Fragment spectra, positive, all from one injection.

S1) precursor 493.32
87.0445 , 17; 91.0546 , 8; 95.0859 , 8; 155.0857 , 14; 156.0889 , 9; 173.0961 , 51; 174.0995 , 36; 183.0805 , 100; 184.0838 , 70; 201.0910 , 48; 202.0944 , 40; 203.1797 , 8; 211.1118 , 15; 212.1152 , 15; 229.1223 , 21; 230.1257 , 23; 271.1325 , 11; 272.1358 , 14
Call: Low-mass fragments fit 155.0857 C12H11+, 95.0859 C7H11+, 91.0546 C7H7+, 87.0445 C4H7O2+. Retention time: 426 s.

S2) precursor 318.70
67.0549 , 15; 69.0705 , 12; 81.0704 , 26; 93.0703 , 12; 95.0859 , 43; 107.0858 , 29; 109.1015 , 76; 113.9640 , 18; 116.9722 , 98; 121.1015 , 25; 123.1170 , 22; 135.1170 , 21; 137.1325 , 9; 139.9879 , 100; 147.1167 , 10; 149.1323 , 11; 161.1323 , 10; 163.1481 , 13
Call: Low-mass fragments fit 109.1015 C8H13+, 107.0858 C8H11+, 95.0859 C7H11+, 93.0703 C7H9+, 81.0704 C6H9+, 69.0705 C5H9+, 67.0549 C5H7+. Retention time: 430 s.

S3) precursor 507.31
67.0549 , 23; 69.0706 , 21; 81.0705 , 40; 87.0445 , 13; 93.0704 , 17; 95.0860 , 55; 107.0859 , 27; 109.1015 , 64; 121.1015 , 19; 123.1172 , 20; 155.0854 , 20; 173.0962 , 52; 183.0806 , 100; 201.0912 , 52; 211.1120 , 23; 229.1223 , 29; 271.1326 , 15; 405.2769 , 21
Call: Low-mass fragments fit 155.0854 C12H11+, 123.1172 C9H15+, 109.1015 C8H13+, 107.0859 C8H11+, 95.0860 C7H11+, 93.0704 C7H9+, 87.0445 C4H7O2+, 81.0705 C6H9+, 69.0706 C5H9+, 67.0549 C5H7+. Retention time: 430 s.

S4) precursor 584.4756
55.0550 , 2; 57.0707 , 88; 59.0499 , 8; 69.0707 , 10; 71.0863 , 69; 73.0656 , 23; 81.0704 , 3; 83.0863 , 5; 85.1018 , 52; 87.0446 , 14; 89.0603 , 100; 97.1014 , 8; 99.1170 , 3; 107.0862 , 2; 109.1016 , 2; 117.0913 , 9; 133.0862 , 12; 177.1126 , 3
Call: Low-mass fragments fit 133.0862 C6H13O3+, 117.0913 C6H13O2+, 97.1014 C7H13+, 89.0603 C4H9O2+, 87.0446 C4H7O2+, 85.1018 C6H13+, 59.0499 C3H7O+. Retention time: 432 s.

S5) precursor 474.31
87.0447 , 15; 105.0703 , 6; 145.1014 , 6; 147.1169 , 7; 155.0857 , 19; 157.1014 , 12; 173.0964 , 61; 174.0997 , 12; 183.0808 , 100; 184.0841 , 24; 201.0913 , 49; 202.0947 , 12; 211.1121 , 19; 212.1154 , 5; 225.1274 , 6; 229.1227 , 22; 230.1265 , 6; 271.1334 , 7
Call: Low-mass fragments fit 157.1014 C12H13+, 155.0857 C12H11+, 147.1169 C11H15+, 145.1014 C11H13+, 105.0703 C8H9+, 87.0447 C4H7O2+. Retention time: 434 s.

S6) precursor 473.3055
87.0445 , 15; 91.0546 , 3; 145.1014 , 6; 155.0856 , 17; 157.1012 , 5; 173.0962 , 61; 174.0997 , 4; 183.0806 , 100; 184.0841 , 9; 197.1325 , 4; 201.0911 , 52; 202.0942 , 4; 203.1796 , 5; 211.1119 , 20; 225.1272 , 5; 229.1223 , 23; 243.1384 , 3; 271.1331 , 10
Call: Low-mass fragments fit 155.0856 C12H11+, 145.1014 C11H13+, 87.0445 C4H7O2+. Retention time: 439 s.

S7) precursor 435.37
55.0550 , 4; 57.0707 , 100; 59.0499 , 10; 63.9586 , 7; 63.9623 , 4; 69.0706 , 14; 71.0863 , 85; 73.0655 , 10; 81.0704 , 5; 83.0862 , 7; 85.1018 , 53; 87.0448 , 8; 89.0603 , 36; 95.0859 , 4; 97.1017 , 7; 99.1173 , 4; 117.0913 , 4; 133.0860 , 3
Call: Low-mass fragments fit 97.1017 C7H13+, 89.0603 C4H9O2+, 87.0448 C4H7O2+, 85.1018 C6H13+, 83.0862 C6H11+, 73.0655 C4H9O+, 71.0863 C5H11+, 69.0706 C5H9+. Retention time: 440 s.

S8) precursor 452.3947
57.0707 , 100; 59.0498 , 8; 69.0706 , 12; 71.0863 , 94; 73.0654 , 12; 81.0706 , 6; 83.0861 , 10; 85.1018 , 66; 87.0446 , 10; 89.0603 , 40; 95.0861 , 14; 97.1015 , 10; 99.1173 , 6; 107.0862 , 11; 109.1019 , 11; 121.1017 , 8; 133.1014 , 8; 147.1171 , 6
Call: Low-mass fragments fit 147.1171 C11H15+, 133.1014 C10H13+, 109.1019 C8H13+, 107.0862 C8H11+, 99.1173 C7H15+, 97.1015 C7H13+, 95.0861 C7H11+, 89.0603 C4H9O2+, 87.0446 C4H7O2+, 85.1018 C6H13+, 83.0861 C6H11+, 81.0706 C6H9+, 73.0654 C4H9O+, 71.0863 C5H11+, 69.0706 C5H9+, 59.0498 C3H7O+. Retention time: 441 s.

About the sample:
Sample origin: Euphorbiaceae
Acquired on: Q-Exactive Plus
Preparation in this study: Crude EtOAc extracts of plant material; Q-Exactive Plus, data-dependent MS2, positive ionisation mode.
Method: Q-Exactive Plus, ddMS2, positive mode
Material: plant crude extract
Extract: ethyl acetate
Setting: New Caledonia
Title: New Caledonian Euphorbiaceae part1
